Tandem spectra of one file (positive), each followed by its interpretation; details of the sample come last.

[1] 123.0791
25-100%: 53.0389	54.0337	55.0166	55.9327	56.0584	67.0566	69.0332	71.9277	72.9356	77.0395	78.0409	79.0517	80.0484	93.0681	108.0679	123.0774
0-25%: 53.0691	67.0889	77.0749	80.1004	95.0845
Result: Mass differences fit CO to 95.0845, CH2O to 93.0681, CH2O2 to 77.0749, C5H8 to 55.0166. Fragments with one fitting formula: 95.0845 C7H11+, 80.0484 C5H6N+, 69.0332 C4H5O+, 55.0166 C3H3O+, 54.0337 C3H4N+, 53.0389 C4H5+. No formula scored well. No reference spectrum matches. It comes off at 1817 s.

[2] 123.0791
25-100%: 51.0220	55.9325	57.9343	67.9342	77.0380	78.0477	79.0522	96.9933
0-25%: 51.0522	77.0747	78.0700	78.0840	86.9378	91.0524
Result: Ion C8H11O+, likely [M+H]+ of C8H10O; structure open. Some main peaks are unassigned, so the spectrum may be mixed. It comes off at 1818 s.

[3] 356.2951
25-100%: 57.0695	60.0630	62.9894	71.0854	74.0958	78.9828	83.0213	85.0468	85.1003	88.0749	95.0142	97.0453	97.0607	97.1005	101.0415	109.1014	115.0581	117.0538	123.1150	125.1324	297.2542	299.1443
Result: Fragments with one fitting formula: 125.1324 C9H17+, 117.0538 C5H9O3+, 97.1005 C7H13+, 88.0749 C4H10NO+, 85.1003 C6H13+, 74.0958 C4H12N+, 71.0854 C5H11+, 57.0695 C4H9+. No formula scored well. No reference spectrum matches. It comes off at 1826 s.

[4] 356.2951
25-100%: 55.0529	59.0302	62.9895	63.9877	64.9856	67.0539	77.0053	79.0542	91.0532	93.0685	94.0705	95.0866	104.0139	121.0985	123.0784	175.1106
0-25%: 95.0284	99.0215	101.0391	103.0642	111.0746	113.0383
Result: Tentative formulas, best first: C21H42NOS+ 0.55. If right, neutral C21H41NOS, [M+H]+. Under C21H42NOS+: fragment formulas: 123.0784 C8H11O+, 93.0685 C7H9+, 91.0532 C7H7+, 79.0542 C6H7+, 77.0053 C2H5OS+, 67.0539 C5H7+, 62.9895 CH3OS+, 55.0529 C4H7+. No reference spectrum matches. It comes off at 1826 s.

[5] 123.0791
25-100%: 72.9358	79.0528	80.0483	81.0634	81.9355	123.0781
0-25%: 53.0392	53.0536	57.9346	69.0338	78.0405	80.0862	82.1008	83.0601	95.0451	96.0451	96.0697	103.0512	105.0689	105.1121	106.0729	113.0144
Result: The ion is C8H11O+. It comes off at 1832 s.

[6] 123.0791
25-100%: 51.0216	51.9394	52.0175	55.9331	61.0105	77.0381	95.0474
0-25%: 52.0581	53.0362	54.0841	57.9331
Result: Best ion formula, uncertain: C8H11O+. A better scan would help confirm this. Some main peaks are unassigned, so the spectrum may be mixed. It comes off at 1833 s.

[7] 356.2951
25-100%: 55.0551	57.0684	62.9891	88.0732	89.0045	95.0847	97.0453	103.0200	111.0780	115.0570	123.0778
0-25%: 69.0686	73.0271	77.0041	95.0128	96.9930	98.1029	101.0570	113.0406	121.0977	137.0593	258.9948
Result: Fragments with one fitting formula: 95.0847 C7H11+, 95.0128 C5H3O2+, 73.0271 C3H5O2+, 69.0686 C5H9+, 57.0684 C4H9+. No formula scored well. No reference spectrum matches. It comes off at 1839 s.

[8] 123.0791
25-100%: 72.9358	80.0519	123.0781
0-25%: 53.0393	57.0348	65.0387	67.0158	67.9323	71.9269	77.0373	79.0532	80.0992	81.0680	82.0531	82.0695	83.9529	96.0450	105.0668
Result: The ion is C8H11O+. It comes off at 1844 s.

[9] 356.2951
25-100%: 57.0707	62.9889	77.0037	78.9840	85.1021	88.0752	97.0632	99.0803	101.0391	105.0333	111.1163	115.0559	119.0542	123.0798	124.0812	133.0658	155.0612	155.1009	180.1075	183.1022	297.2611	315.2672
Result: Fragments with one fitting formula: 123.0798 C8H11O+, 111.1163 C8H15+, 99.0803 C6H11O+, 88.0752 C4H10NO+. No formula scored well. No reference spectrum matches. It comes off at 1848 s.

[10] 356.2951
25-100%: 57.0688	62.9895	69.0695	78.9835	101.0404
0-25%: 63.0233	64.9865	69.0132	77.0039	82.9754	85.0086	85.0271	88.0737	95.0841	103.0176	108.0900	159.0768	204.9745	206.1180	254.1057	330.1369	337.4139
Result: Tentative formulas, best first: C21H42NOS+ 0.50. If right, neutral C21H41NOS, [M+H]+. Under C21H42NOS+: peaks explained: 101.0404 C5H9S+, 95.0841 C7H11+, 77.0039 C2H5OS+, 69.0695 C5H9+, 63.0233 C5H3+, 62.9895 CH3OS+, 57.0688 C4H9+. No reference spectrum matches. It comes off at 1849 s.

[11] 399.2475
25-100%: 55.0536 [C4H7+]	57.0700 [C4H9+]
0-25%: 59.0490 [C3H7O+]	80.9482	83.0834	84.0896	99.0430 [C5H7O2+]	101.0941	111.0415	143.0103 [C2H8O5P+]	175.1474 [C13H19+]	199.0679	299.1581 [C12H28O6P+]	313.2514	329.3861	399.2468 [precursor]
Result: Likely Tri(butoxyethyl)phosphate, CCCCOCCOP(=O)(OCCOCCCC)OCCOCCCC (C18H39O7P, [M+H]+). Confidence 0.76. It comes off at 1853 s.
Chance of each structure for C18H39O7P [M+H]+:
Tri(butoxyethyl)phosphate, CCCCOCCOP(=O)(OCCOCCCC)OCCOCCCC: 0.76
tris[2-(2-methylpropoxy)ethyl] phosphate, CC(C)COCCOP(=O)(OCCOCC(C)C)OCCOCC(C)C: 0.04
tris[2-[(2-methylpropan-2-yl)oxy]ethyl] phosphate, CC(C)(C)OCCOP(=O)(OCCOC(C)(C)C)OCCOC(C)(C)C: 0.03
something else: 0.17

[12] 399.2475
25-100%: 55.0545 [C4H7+]	57.0693 [C4H9+]
0-25%: 56.0566	58.0179	85.0630 [C5H9O+]	98.9824 [H4O4P+]	99.0776	116.9909	230.1530
Result: [M+H]+ of C18H39O7P; best candidate, uncertain: Tri(butoxyethyl)phosphate, CCCCOCCOP(=O)(OCCOCCCC)OCCOCCCC. Confidence 0.51. It comes off at 1853 s.
Chance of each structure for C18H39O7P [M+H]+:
Tri(butoxyethyl)phosphate, CCCCOCCOP(=O)(OCCOCCCC)OCCOCCCC: 0.51
tris[2-(2-methylpropoxy)ethyl] phosphate, CC(C)COCCOP(=O)(OCCOCC(C)C)OCCOCC(C)C: 0.22
tris(2-butan-2-yloxyethyl) phosphate, CCC(C)OCCOP(=O)(OCCOC(C)CC)OCCOC(C)CC: 0.03
something else: 0.24

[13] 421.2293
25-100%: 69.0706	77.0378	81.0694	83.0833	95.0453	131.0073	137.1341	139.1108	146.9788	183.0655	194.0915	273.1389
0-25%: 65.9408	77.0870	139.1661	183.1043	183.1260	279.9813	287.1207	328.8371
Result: The ion is C18H39NaO7P+. A better scan would help confirm this. It comes off at 1854 s.

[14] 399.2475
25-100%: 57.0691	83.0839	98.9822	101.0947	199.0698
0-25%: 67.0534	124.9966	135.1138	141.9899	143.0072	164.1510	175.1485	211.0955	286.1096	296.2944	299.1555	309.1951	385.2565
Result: The ion is C18H40O7P+. A better scan would help confirm this. It comes off at 1857 s.

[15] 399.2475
25-100%: 55.0546 [C4H7+]	57.0692 [C4H9+]
0-25%: 58.0273	58.0630	59.0489 [C3H7O+]	83.0844 [C6H11+]	109.1003 [C8H13+]	123.0900	158.0701	224.0675	255.0031	370.9415
Result: Likely Tri(butoxyethyl)phosphate, CCCCOCCOP(=O)(OCCOCCCC)OCCOCCCC (C18H39O7P, [M+H]+). Confidence 0.87. It comes off at 1857 s.
Chance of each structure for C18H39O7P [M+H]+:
Tri(butoxyethyl)phosphate, CCCCOCCOP(=O)(OCCOCCCC)OCCOCCCC: 0.87
something else: 0.13

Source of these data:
Sample origin: Brachypodium distachyon
Mass spectrometer: 6520 Quadrupole Time-of-Flight LC/MS
Material: plant growth solution
Strain: Bd21 and SBW25
Dataset: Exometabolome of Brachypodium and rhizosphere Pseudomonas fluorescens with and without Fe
